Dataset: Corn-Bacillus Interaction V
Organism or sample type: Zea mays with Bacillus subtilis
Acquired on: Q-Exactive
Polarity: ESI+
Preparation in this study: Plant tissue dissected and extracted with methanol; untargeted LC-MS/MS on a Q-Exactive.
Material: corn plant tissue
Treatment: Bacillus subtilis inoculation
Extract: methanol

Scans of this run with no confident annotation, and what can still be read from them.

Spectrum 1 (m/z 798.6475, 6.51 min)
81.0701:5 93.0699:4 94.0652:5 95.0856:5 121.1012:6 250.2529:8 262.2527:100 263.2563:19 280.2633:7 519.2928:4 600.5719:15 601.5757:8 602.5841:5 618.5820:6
A weak lead: HexCer 40:2;O3, C46H87NO9, [M+H]+.
Annotated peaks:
  81.0701 C6H9+
  93.0699 C7H9+
  94.0652 C6H8N+
  95.0856 C7H11+
  121.1012 C9H13+
  250.2529 C17H32N+
  262.2527 C18H32N+
  280.2633 C18H34NO+
  600.5719 C40H74NO2+ (loss of C6H14O7)
  601.5757 C37H77O5+ (loss of C9H11NO4)
  602.5841 C40H76NO2+ (loss of C6H12O7)
  618.5820 C40H76NO3+ (loss of C6H12O6)

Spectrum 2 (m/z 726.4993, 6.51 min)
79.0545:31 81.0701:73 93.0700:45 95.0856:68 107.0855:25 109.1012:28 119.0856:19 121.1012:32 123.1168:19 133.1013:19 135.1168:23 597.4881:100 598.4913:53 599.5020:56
Small ions: 135.1168 C10H15+, 133.1013 C10H13+, 123.1168 C9H15+, 121.1012 C9H13+, 119.0856 C9H11+, 109.1012 C8H13+, 107.0855 C8H11+, 95.0856 C7H11+, 93.0700 C7H9+, 81.0701 C6H9+, 79.0545 C6H7+. Ranked ion formulas (unconfirmed): C40H74NO6P2+ 0.36. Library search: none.

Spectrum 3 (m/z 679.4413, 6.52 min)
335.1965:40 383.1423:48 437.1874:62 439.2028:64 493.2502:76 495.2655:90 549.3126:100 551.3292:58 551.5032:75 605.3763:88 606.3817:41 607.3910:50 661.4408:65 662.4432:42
Formula: undetermined. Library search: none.

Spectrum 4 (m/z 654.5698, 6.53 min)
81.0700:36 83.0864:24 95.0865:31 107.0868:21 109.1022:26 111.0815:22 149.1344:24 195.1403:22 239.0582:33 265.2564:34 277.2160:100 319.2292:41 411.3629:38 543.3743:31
Best ion formula, uncertain: C39H76NO6+. This scan alone may not settle the call.

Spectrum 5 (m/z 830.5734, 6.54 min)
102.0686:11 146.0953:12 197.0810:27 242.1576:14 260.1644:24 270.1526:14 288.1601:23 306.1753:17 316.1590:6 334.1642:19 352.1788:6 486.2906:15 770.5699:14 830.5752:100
Formula: undetermined. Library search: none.

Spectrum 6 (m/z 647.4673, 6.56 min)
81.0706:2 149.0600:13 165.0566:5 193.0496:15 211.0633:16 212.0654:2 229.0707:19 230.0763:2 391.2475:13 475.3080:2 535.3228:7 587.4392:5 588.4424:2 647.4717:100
Small ions: 81.0706 C6H9+. Formula: undetermined. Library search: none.

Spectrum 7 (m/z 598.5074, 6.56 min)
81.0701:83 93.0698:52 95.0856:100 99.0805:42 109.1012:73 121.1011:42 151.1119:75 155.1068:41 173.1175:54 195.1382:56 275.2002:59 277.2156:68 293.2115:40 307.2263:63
Small ions: 155.1068 C9H15O2+, 151.1119 C10H15O+, 121.1011 C9H13+, 109.1012 C8H13+, 95.0856 C7H11+, 93.0698 C7H9+, 81.0701 C6H9+. Ranked ion formulas (unconfirmed): C35H68NO6+ 0.30. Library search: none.

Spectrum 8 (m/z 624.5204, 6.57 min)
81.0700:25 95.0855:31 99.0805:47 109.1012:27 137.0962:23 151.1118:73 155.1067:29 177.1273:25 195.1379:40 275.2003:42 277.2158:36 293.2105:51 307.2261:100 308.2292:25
Best ion formula, uncertain: C37H70NO6+.
Possible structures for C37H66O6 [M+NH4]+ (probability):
  CCCCCCCCC=CCCCCCCCC(=O)OC(C=CC(O)CCCCC)C(=O)CCCCCCCC(=O)OC (in silico) 0.10
  something else 0.90
Annotated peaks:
  81.0700 C6H9+
  95.0855 C7H11+
  99.0805 C6H11O+
  109.1012 C8H13+
  137.0962 C9H13O+
  151.1118 C10H15O+
  155.1067 C9H15O2+
  177.1273 C12H17O+
  195.1379 C12H19O2+
  275.2003 C18H27O2+
  277.2158 C18H29O2+
  293.2105 C18H29O3+
  307.2261 C19H31O3+

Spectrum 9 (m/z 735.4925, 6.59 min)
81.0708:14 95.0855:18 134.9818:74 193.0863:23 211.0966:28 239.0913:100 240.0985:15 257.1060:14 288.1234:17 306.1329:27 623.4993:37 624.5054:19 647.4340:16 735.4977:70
Best ion formula, uncertain: C40H73NaO8P+. Another ion of the same compound would help confirm this.
Annotated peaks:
  81.0708 C6H9+
  95.0855 C7H11+
  134.9818 CH5NaO4P+
  193.0863 C11H13O3+
  211.0966 C11H15O4+
  239.0913 C12H15O5+
  240.0985 C12H16O5+•
  735.4977 C40H73NaO8P+ (precursor)

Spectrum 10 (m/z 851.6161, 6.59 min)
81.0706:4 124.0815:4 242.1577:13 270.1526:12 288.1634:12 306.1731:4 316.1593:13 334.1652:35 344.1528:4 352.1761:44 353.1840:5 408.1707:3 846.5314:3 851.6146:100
Small ions: 81.0706 C6H9+. Formula: undetermined. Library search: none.

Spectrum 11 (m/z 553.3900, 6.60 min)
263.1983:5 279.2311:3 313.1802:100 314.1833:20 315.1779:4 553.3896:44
Likely formula C30H58O5S ([M+Na]+, ion C30H58NaO5S+).
Possible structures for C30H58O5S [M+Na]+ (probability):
  Didodecyl 3,3'-sulphinylbispropionate, CCCCCCCCCCCCOC(=O)CC[S+]([O-])CCC(=O)OCCCCCCCCCCCC 0.37
  something else 0.63
Annotated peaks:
  263.1983 C15H28NaO2+
  313.1802 C15H30NaO3S+
  553.3896 C30H58NaO5S+ (precursor)

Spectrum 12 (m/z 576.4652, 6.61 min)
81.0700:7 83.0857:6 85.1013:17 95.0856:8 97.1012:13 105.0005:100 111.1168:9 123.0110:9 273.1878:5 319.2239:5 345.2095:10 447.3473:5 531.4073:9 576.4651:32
Likely formula C32H62O5S ([M+NH4]+, ion C32H66NO5S+).
Possible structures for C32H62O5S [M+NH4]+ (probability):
  CCCCCCCCCCCCCCOC(=O)CCS(=O)CCC(=O)OCCCCCCCCCCCC (in silico) 0.19
  something else 0.81
Annotated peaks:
  81.0700 C6H9+
  83.0857 C6H11+
  85.1013 C6H13+
  95.0856 C7H11+
  97.1012 C7H13+
  105.0005 C3H5O2S+
  111.1168 C8H15+
  123.0110 C3H7O3S+
  273.1878 C15H29O2S+
  531.4073 C30H59O5S+ (loss of C2H7N)
  576.4651 C32H66NO5S+ (precursor)

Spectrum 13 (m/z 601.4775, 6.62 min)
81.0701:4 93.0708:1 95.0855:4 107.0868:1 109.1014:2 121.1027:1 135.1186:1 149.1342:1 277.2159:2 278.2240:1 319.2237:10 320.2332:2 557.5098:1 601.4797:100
Best ion formula, uncertain: C36H66NaO5+. This scan alone may not settle the call.
Annotated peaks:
  81.0701 C6H9+
  93.0708 C7H9+
  95.0855 C7H11+
  109.1014 C8H13+
  277.2159 C18H29O2+
  278.2240 C18H30O2+•
  319.2237 C18H32NaO3+
  601.4797 C36H66NaO5+ (precursor)

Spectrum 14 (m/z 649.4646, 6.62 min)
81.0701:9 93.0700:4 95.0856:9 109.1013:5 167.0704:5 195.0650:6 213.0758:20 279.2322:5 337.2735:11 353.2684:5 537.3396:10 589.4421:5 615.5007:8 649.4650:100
Likely formula C36H66O8 ([M+Na]+, ion C36H66NaO8+). This scan alone may not settle the call.
Annotated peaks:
  81.0701 C6H9+
  93.0700 C7H9+
  95.0856 C7H11+
  109.1013 C8H13+
  167.0704 C9H11O3+
  195.0650 C10H11O4+
  213.0758 C10H13O5+
  279.2322 C18H31O2+
  537.3396 C28H50NaO8+ (loss of C8H16)
  589.4421 C34H62NaO6+ (loss of C2H4O2)
  649.4650 C36H66NaO8+ (precursor)

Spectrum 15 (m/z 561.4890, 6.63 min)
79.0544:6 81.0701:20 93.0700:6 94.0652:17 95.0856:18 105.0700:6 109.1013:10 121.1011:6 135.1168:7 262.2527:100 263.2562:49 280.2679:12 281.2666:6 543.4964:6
Composition C36H65O4+; not identified further. This scan alone may not settle the call. Much of the strong signal is not assigned to this ion.

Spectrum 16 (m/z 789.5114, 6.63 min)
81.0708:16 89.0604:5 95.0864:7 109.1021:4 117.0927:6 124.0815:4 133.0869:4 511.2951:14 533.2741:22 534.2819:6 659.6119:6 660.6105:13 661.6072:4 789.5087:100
Best ion formula, uncertain: C43H74NaO11+.

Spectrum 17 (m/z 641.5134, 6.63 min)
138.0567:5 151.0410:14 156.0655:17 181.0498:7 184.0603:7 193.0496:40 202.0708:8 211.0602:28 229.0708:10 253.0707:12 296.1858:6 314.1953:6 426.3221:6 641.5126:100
Best ion formula, uncertain: C39H70NaO5+. This scan alone may not settle the call.

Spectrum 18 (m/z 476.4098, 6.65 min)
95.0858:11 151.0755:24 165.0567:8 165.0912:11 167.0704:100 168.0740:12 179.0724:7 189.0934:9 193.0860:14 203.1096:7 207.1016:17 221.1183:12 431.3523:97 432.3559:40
Losses from the precursor: C2H7N to 431.3523. Small ions: 95.0858 C7H11+. Formula: undetermined. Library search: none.

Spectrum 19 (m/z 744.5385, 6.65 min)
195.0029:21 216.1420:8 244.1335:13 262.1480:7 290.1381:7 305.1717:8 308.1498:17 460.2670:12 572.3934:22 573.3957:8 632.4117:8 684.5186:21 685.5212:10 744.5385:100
Losses from the precursor: C2H4O2 to 684.5186. Formula: undetermined. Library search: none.

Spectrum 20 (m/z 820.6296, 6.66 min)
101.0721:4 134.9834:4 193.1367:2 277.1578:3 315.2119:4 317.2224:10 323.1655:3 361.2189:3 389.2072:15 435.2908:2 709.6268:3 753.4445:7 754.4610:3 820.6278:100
Likely the lipid HexCer 40:2;O3 (C46H87NO9, [M+Na]+). Another ion of the same compound would help confirm this.
Annotated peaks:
  315.2119 C24H27+
  323.1655 C21H23O3+
  361.2189 C16H34NaO7+
  435.2908 C29H39O3+
  820.6278 C46H87NNaO9+ (precursor)

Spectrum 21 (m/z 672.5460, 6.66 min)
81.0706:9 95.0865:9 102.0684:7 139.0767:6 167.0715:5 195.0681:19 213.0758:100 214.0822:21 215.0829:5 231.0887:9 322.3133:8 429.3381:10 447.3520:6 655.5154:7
Small ions: 95.0865 C7H11+, 81.0706 C6H9+. Formula: undetermined. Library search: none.

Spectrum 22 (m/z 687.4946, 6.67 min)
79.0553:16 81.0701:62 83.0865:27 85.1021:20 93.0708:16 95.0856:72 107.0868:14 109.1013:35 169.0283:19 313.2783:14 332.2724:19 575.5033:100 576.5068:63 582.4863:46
Likely formula C38H71O8P ([M+H]+, ion C38H72O8P+).
Possible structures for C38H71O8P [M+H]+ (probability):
  CCCCCC=CCC=CCCCCCCCC(=O)OC(COC(=O)CCCCCCCCCCCCCCC)COP(=O)(O)OC 0.21
  CCCCCCCC=CCCCCCCCC(=O)OCC(COP(=O)(O)OC)OC(=O)CCCCCCCC=CCCCCCCC 0.05
  something else 0.74
Annotated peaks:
  79.0553 C6H7+
  81.0701 C6H9+
  83.0865 C6H11+
  85.1021 C6H13+
  93.0708 C7H9+
  95.0856 C7H11+
  109.1013 C8H13+
  332.2724 C22H36O2+•
  575.5033 C37H67O4+ (loss of CH5O4P)

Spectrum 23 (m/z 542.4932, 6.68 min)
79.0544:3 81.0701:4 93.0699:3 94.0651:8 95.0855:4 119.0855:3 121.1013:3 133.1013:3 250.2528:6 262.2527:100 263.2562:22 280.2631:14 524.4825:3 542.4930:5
A weak lead: Cer 36:4;O2, C36H65NO3, [M+H-H2O]+.
Annotated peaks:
  94.0651 C6H8N+
  250.2528 C17H32N+
  262.2527 C18H32N+
  280.2631 C18H34NO+
  542.4930 C36H64NO2+ (precursor)

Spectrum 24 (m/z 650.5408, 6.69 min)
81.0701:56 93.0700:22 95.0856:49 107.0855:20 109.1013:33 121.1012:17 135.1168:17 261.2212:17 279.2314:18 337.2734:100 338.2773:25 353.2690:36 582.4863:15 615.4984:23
Small ions: 135.1168 C10H15+, 121.1012 C9H13+, 109.1013 C8H13+, 107.0855 C8H11+, 95.0856 C7H11+, 93.0700 C7H9+, 81.0701 C6H9+. Formula: undetermined. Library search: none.

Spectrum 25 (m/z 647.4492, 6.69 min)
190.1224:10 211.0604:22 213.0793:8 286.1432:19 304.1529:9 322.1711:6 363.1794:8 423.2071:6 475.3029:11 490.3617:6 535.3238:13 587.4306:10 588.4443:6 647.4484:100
Composition C36H64NaO8+; not identified further. This scan alone may not settle the call.

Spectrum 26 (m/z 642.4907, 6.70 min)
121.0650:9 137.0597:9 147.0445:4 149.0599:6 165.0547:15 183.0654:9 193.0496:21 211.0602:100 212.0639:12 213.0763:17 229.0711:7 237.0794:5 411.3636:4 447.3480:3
[M+NH4]+ of C36H64O8; a weak lead is 4,6-bis(tridecoxycarbonyl)cyclohexane-1,3-dicarboxylic acid, CCCCCCCCCCCCCOC(=O)C1CC(C(=O)OCCCCCCCCCCCCC)C(C(=O)O)CC1C(=O)O or something close to it.
Annotated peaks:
  121.0650 C8H9O+
  137.0597 C8H9O2+
  149.0599 C9H9O2+
  165.0547 C9H9O3+
  183.0654 C9H11O4+
  193.0496 C10H9O4+
  211.0602 C10H11O5+
  213.0763 C10H13O5+
  229.0711 C10H13O6+

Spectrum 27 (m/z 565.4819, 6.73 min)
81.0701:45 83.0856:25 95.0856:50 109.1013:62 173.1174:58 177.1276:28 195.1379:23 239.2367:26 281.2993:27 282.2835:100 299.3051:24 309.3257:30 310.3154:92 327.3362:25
Small ions: 109.1013 C8H13+, 95.0856 C7H11+, 83.0856 C6H11+, 81.0701 C6H9+. Formula: undetermined. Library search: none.

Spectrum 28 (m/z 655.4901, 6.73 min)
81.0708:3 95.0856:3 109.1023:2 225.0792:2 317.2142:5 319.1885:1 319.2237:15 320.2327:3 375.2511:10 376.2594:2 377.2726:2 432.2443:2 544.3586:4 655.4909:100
Likely formula C39H68O6 ([M+Na]+, ion C39H68NaO6+).
Annotated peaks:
  81.0708 C6H9+
  95.0856 C7H11+
  319.1885 C17H28NaO4+
  319.2237 C18H32NaO3+
  655.4909 C39H68NaO6+ (precursor)

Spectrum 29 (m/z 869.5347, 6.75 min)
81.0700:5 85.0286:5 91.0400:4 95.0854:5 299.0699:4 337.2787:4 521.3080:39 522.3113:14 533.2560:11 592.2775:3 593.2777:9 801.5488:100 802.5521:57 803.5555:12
Small ions: 95.0854 C7H11+, 81.0700 C6H9+. Formula: undetermined. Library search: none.
